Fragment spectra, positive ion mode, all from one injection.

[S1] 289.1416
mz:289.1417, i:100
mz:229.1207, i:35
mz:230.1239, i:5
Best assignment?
Ion C15H22NaO4+, likely [M+Na]+ of C15H22O4; structure open. (p = 0.98). Observed at 11.1 min.
Annotated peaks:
  m/z 229.1207 C13H18NaO2+ loss of C2H4O2
  m/z 289.1417 precursor

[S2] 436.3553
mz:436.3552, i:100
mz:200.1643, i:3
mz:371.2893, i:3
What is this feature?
The ion is C28H47NNaO+. This ion alone may not settle the call. Observed at 21.1 min.

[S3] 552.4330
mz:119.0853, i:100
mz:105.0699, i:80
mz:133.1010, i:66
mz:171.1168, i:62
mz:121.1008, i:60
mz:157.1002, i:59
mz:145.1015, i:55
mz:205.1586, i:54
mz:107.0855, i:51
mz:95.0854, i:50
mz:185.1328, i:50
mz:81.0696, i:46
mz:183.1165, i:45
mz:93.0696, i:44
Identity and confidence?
Fragments with one fitting formula: 171.1168 C13H15+, 145.1015 C11H13+, 133.1010 C10H13+, 121.1008 C9H13+, 119.0853 C9H11+, 107.0855 C8H11+, 105.0699 C8H9+, 95.0854 C7H11+, 93.0696 C7H9+, 81.0696 C6H9+. Observed at 24.5 min.

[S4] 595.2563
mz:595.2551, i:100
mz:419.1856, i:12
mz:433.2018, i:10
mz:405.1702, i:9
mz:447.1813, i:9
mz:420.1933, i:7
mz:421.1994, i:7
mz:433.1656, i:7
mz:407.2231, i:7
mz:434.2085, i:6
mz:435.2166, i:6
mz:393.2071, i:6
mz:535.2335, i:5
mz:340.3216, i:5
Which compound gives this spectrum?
Ion formula probably C34H35N4O6+. (p = 0.51). Observed at 18.0 min.
Annotated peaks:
  m/z 420.1933 C24H26N3O4+
  m/z 434.2085 C25H28N3O4+
  m/z 535.2335 C32H31N4O4+ loss of C2H4O2
  m/z 595.2551 precursor
Chance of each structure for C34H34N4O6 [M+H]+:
  COC(=O)CCC1=C(C)c2cc3[nH]c(cc4nc(cc5[nH]c(cc1n2)c(CCC(=O)OC)c5C)C(C=O)=C4C)c(C=O)c3C: 0.19
  other: 0.81

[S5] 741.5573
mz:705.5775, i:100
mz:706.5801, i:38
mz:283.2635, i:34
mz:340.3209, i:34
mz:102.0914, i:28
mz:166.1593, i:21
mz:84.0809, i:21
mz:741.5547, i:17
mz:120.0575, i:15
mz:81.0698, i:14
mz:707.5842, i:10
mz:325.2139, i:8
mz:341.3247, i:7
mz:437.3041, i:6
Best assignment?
Fragments with one fitting formula: 166.1593 C11H20N+, 84.0809 C5H10N+, 81.0698 C6H9+. Observed at 17.6 min.

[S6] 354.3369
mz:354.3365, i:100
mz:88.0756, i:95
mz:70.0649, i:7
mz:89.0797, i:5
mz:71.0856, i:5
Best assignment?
Ion C22H44NO2+, likely [M+H]+ of C22H43NO2; structure open. (p = 0.90). Observed at 21.3 min.
Annotated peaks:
  m/z 70.0649 C4H8N+
  m/z 71.0856 C5H11+
  m/z 88.0756 C4H10NO+
  m/z 354.3365 precursor
Chance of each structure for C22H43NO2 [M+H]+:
  1-morpholin-4-yloctadecan-1-one, CCCCCCCCCCCCCCCCCC(=O)N1CCOCC1: 0.27
  other: 0.73

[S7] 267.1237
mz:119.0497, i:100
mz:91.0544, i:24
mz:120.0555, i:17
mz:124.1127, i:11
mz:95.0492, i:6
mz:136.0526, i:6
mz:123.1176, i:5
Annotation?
Ion C14H19O5+, likely [M+H]+ of C14H18O5; structure open. (p = 0.82). Observed at 14.1 min.
Annotated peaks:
  m/z 91.0544 C7H7+
  m/z 95.0492 C6H7O+
  m/z 119.0497 C8H7O+
  m/z 123.1176 C9H15+

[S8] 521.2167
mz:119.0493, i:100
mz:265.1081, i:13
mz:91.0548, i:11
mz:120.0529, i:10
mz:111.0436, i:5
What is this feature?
Fragments with one fitting formula: 91.0548 C7H7+. Formula candidates: C18H37N2O15+ 0.12. Observed at 16.3 min.

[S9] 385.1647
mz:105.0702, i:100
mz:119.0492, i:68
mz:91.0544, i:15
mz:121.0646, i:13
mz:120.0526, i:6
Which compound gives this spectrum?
Ion formula probably C22H25O6+. (p = 0.60). Observed at 13.2 min.
Annotated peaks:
  m/z 91.0544 C7H7+
  m/z 105.0702 C8H9+
  m/z 119.0492 C8H7O+
  m/z 121.0646 C8H9O+

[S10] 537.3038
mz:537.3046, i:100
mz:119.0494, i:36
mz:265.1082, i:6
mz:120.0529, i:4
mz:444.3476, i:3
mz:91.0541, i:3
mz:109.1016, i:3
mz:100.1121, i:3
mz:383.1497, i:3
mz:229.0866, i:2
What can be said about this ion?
Fragments with one fitting formula: 109.1016 C8H13+, 100.1121 C6H14N+, 91.0541 C7H7+. Observed at 15.1 min.

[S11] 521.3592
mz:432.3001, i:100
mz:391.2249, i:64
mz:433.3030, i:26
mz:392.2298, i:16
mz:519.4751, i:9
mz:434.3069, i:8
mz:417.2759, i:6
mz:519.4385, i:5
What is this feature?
Formula candidates: C29H49N2O6+ 0.28. Observed at 22.5 min.

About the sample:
Source: Pseudo-nitzschia multistriata
Acquired on: Bruker Daltonics maXis series
Preparation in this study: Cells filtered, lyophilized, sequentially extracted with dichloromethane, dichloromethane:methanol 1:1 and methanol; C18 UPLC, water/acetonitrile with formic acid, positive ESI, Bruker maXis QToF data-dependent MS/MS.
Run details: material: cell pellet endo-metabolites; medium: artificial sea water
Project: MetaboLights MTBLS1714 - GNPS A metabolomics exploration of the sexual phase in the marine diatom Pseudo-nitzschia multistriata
Tags: GNPS Metabolomics MetaboLights
MassIVE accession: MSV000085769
